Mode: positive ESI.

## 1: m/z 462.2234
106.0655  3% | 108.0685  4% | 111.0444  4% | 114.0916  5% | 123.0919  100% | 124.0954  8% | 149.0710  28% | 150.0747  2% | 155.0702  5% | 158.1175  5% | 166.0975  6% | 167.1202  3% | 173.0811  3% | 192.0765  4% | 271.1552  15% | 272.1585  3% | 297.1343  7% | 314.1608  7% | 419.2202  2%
Candidate ion formulas, none certain: C23H32N3O7+ 0.16. Retention 3.1 min.

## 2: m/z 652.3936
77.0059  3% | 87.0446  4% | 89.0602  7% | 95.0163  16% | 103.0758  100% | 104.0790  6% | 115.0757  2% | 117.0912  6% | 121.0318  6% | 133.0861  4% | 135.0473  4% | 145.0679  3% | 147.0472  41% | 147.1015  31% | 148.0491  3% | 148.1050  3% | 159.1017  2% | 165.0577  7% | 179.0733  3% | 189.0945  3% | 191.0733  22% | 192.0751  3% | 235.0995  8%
Best ion formula, uncertain: C28H62NO13S+. Estimated probability 0.53. Retention 3.1 min.
Peak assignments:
89.0602 C4H9O2+
95.0163 C2H7O2S+
103.0758 C5H11O2+
117.0912 C6H13O2+
121.0318 C4H9O2S+
147.0472 C6H11O2S+
147.1015 C7H15O3+
165.0577 C6H13O3S+
191.0733 C8H15O3S+

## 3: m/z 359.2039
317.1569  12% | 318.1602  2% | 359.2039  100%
Likely formula C16H32O7 ([M+Na]+, ion C16H32NaO7+). This scan alone may not settle the call. Estimated probability 0.75. Retention 3.1 min.
Peak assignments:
317.1569 C13H26NaO7+ (loss of C3H6)
359.2039 C16H32NaO7+ (precursor)
Ranked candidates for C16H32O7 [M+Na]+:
C=CCOCCOCCOCCOCCOCCOCCOC: 20%
not listed: 80%

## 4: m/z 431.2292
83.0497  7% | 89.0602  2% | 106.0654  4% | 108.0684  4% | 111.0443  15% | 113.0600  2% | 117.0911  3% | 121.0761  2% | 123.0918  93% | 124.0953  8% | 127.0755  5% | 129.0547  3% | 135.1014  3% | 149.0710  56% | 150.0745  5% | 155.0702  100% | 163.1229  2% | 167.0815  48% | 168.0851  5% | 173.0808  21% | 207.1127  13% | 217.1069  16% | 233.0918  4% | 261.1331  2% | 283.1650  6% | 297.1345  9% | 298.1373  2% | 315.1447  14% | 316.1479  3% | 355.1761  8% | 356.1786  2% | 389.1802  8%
Candidate ion formulas, none certain: C22H31N4O5+ 0.15. Retention 3.1 min.

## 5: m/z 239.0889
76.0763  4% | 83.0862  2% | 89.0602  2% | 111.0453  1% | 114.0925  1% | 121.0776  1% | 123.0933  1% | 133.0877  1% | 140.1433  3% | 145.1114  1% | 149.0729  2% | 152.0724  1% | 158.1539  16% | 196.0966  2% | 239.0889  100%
The ion is C10H16NaO5+. This ion alone may not settle the call. Retention 3.2 min.

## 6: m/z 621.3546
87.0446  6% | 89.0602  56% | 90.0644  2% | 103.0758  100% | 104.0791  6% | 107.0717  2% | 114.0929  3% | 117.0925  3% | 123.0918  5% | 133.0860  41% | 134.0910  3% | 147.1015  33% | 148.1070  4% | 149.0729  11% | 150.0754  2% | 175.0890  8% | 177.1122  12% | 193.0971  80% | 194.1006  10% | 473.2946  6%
By mass alone: 89.0602 C4H9O2+, 87.0446 C4H7O2+. Retention 3.1 min.

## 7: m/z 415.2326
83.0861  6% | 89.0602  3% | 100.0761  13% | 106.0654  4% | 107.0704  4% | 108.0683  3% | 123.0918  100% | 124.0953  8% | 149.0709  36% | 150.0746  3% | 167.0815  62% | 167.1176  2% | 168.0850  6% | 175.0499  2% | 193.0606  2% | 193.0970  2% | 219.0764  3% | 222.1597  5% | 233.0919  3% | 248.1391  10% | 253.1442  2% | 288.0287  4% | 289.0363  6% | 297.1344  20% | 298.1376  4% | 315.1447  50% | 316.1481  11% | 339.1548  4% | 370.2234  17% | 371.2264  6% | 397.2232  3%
Best ion formula, uncertain: C22H31N4O4+. Estimated probability 0.78. Retention 3.2 min.
Peak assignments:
83.0861 C6H11+
100.0761 C5H10NO+
106.0654 C7H8N+
123.0918 C7H11N2+
149.0709 C8H9N2O+
167.0815 C8H11N2O2+
222.1597 C12H20N3O+ (loss of C10H11NO3)
248.1391 C13H18N3O2+ (loss of C9H13NO2)
297.1344 C16H17N4O2+ (loss of C6H14O2)
315.1447 C16H19N4O3+ (loss of C6H12O)

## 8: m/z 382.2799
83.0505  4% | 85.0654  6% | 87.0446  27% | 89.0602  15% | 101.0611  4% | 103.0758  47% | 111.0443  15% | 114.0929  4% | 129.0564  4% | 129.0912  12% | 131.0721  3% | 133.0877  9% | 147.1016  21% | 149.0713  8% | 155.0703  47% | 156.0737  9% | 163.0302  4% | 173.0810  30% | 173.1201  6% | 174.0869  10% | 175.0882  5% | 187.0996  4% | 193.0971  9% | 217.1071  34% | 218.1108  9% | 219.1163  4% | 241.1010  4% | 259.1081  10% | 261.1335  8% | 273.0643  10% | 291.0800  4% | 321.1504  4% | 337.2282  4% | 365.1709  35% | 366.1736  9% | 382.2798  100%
By mass alone: 89.0602 C4H9O2+, 87.0446 C4H7O2+. Retention 3.1 min.

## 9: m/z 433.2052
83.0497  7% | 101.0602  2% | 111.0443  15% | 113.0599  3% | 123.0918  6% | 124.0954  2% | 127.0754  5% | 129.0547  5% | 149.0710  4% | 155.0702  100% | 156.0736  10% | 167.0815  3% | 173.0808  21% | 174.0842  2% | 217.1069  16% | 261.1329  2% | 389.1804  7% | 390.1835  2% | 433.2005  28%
Tentatively 1,4,7,14,17,20-hexaoxacyclohexacosane-8,13,21,26-tetrone, O=C1CCCCC(=O)OCCOCCOC(=O)CCCCC(=O)OCCOCCO1 (C20H32O10, [M+H]+). Likely class: Carboxylic acids and derivatives. Estimated probability 0.67. Retention 3.1 min.
Peak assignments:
83.0497 C5H7O+
111.0443 C6H7O2+
127.0754 C7H11O2+
129.0547 C6H9O3+
217.1069 C10H17O5+
389.1804 C18H29O9+ (loss of C2H4O)
Ranked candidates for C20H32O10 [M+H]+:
1,4,7,14,17,20-hexaoxacyclohexacosane-8,13,21,26-tetrone, O=C1CCCCC(=O)OCCOCCOC(=O)CCCCC(=O)OCCOCCO1: 67%
not listed: 33%

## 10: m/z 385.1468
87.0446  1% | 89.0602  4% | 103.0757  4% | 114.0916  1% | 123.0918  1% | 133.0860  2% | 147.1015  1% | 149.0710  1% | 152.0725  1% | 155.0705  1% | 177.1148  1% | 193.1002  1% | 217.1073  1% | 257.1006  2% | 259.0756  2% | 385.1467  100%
Likely formula C16H26O9 ([M+Na]+, ion C16H26NaO9+). This ion alone may not settle the call. Estimated probability 0.71. Retention 3.2 min.
Peak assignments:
87.0446 C4H7O2+
89.0602 C4H9O2+
103.0757 C5H11O2+
133.0860 C6H13O3+
147.1015 C7H15O3+
385.1467 C16H26NaO9+ (precursor)

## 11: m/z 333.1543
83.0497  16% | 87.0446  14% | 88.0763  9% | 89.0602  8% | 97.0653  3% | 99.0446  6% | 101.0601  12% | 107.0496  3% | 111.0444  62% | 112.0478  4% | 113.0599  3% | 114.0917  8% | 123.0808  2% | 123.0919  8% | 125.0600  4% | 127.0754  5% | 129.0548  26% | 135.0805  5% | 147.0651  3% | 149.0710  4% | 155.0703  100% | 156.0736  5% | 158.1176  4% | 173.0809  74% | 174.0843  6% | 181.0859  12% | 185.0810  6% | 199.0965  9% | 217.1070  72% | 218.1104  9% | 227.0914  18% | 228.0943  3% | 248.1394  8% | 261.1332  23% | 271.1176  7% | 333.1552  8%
Likely formula C15H24O8 ([M+H]+, ion C15H25O8+). Estimated probability 0.77. Retention 3.1 min.
Peak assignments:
83.0497 C5H7O+
87.0446 C4H7O2+
89.0602 C4H9O2+
99.0446 C5H7O2+
101.0601 C5H9O2+
111.0444 C6H7O2+
127.0754 C7H11O2+
129.0548 C6H9O3+
135.0805 C9H11O+ (loss of C6H14O7)
181.0859 C10H13O3+ (loss of C5H12O5)
185.0810 C9H13O4+ (loss of C6H12O4)
199.0965 C10H15O4+ (loss of C5H10O4)
217.1070 C10H17O5+ (loss of C5H8O3)
227.0914 C11H15O5+ (loss of C4H10O3)
261.1332 C12H21O6+ (loss of C3H4O2)
271.1176 C13H19O6+ (loss of C2H6O2)
333.1552 C15H25O8+ (precursor)

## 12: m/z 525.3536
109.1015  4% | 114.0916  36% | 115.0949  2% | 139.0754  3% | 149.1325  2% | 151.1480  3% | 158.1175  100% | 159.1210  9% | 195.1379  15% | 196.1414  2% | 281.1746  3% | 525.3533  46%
Best ion formula, uncertain: C28H49N2O7+. Estimated probability 0.60. Retention 3.1 min.
Peak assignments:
114.0916 C6H12NO+
158.1175 C8H16NO2+
195.1379 C12H19O2+
525.3533 C28H49N2O7+ (precursor)

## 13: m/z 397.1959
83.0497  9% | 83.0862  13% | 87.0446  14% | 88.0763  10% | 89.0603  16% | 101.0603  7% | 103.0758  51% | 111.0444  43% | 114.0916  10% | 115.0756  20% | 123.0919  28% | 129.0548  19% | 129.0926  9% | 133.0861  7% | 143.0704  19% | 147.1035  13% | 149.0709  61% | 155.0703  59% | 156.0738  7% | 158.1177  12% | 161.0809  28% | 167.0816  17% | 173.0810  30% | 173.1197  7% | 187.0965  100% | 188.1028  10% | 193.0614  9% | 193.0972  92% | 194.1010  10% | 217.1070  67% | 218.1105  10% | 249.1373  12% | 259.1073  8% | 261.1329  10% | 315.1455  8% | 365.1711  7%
By mass alone: 89.0603 C4H9O2+, 88.0763 C4H10NO+, 87.0446 C4H7O2+, 83.0862 C6H11+. Candidate ion formulas, none certain: C19H29N2O7+ 0.11. Retention 3.1 min.

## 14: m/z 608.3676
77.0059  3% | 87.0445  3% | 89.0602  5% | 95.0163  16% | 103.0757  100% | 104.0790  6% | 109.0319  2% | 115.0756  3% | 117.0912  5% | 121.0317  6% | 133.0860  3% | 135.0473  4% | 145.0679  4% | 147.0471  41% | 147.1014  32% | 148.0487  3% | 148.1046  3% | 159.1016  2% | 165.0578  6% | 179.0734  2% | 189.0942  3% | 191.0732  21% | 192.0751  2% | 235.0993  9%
Best ion formula, uncertain: C26H58NO12S+. Estimated probability 0.85. Retention 3.0 min.
Peak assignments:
89.0602 C4H9O2+
95.0163 C2H7O2S+
103.0757 C5H11O2+
117.0912 C6H13O2+
121.0317 C4H9O2S+
147.0471 C6H11O2S+
147.1014 C7H15O3+
165.0578 C6H13O3S+
191.0732 C8H15O3S+

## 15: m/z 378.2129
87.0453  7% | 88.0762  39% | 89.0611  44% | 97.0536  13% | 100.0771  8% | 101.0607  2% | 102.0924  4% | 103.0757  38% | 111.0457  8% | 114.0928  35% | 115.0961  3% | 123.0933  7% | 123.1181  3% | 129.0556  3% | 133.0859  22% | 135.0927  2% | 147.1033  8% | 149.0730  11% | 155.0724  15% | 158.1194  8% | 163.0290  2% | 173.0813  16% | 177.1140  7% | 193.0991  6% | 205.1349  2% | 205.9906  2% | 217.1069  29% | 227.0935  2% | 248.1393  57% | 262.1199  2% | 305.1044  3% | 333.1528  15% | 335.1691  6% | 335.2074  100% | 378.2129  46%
Best ion formula, uncertain: C17H32NO8+. This scan alone may not settle the call. Estimated probability 0.79. Retention 3.1 min.
Peak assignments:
87.0453 C4H7O2+
88.0762 C4H10NO+
89.0611 C4H9O2+
100.0771 C5H10NO+
103.0757 C5H11O2+
111.0457 C6H7O2+
114.0928 C6H12NO+
133.0859 C6H13O3+
147.1033 C7H15O3+
158.1194 C8H16NO2+
177.1140 C8H17O4+
217.1069 C10H17O5+ (loss of C7H15NO3)
333.1528 C15H25O8+ (loss of C2H7N)
335.1691 C15H27O8+ (loss of C2H5N)
335.2074 C16H31O7+ (loss of HNCO)
378.2129 C17H32NO8+ (precursor)

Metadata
Species: Homo sapiens
Instrument: Q Exactive
Preparation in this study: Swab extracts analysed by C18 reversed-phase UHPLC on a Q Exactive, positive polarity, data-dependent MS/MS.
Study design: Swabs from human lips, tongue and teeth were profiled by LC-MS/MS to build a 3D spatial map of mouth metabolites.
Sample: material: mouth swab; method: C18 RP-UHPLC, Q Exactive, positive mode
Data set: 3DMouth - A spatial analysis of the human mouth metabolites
